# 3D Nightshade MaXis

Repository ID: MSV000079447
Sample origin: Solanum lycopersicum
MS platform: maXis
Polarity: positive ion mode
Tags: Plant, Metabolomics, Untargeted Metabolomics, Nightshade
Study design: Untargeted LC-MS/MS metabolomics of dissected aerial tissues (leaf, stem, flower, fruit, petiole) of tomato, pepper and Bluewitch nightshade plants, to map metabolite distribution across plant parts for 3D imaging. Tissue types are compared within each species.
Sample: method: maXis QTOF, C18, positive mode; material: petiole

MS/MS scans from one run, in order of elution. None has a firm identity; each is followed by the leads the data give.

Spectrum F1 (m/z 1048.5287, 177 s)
[1048.525, 54] <C50H82NO22+ precursor>
[1034.540, 75]
[1033.533, 303]
[1032.533, 798]
[1031.521, 564]
[1030.518, 999] <C50H80NO21+ (H2O lost)>
[576.386, 64]
[574.372, 113]
[430.329, 48] <C27H44NO3+>
[414.331, 55]
[412.319, 92] <C27H42NO2+>
[396.324, 41] <C27H42NO+>
[395.314, 59]
[394.309, 122] <C27H40NO+>
[273.221, 59] <C19H29O+>
[271.206, 50] <C19H27O+>
[259.080, 42] <C11H15O7+>
[255.210, 175] <C19H27+>
[254.198, 45]
[253.194, 81] <C19H25+>
[222.114, 55] <C12H16NO3+>
[163.061, 109] <C6H11O5+>
[161.133, 53] <C12H17+>
[159.118, 58]
[147.118, 41] <C11H15+>
[145.050, 206] <C6H9O4+>
[142.124, 85]
[140.110, 50]
[133.049, 49] <C5H9O4+>
[131.086, 45] <C10H11+>
[127.040, 78] <C6H7O3+>
[124.115, 50]
[115.041, 94]
[112.077, 210]
[109.030, 41] <C6H5O2+>
[97.029, 54] <C5H5O2+>
Call: Ion C50H82NO22+, likely [M+H]+ of C50H81NO22; structure open.

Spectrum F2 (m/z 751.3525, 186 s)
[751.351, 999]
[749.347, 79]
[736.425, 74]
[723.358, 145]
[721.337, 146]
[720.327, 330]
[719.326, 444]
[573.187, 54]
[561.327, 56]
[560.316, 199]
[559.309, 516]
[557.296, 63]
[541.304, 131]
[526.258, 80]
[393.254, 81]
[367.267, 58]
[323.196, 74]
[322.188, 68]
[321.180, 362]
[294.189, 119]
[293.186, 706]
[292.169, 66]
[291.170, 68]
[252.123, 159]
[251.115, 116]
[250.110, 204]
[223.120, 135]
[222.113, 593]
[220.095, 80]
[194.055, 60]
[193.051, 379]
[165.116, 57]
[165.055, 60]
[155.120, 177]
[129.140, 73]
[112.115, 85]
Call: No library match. Formula: undetermined. Precursor loses CO to 723.358, CH4O to 719.326. Low-mass fragments fit 129.140 C7H17N2+.

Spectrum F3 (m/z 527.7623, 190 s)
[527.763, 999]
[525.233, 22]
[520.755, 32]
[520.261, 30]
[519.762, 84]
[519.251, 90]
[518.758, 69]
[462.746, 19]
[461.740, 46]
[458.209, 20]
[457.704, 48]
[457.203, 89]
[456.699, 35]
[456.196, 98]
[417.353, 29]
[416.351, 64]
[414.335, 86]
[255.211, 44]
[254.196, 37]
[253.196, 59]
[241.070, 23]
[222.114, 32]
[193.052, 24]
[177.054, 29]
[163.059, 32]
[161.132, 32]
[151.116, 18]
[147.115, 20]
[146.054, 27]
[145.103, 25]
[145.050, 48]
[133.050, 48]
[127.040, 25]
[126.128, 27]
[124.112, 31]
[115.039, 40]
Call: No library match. Formula: undetermined. Low-mass fragments fit 126.128 C8H16N+, 124.112 C8H14N+, 115.039 C5H7O3+.
